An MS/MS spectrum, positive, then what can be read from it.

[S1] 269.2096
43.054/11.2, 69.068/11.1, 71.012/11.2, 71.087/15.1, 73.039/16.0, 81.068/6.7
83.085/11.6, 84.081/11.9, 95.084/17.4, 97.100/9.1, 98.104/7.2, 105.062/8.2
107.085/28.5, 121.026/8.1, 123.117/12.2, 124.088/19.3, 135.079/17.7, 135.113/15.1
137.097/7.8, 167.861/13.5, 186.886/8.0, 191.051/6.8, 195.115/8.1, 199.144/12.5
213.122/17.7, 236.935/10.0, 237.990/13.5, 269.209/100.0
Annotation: By mass alone: 123.117 C9H15+, 71.012 C3H3O2+, 43.054 C3H7+.

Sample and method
Organism or sample type: Homo sapiens
Instrument: 6545 Q-TOF LC/MS
Dose: 40 uL injection
Data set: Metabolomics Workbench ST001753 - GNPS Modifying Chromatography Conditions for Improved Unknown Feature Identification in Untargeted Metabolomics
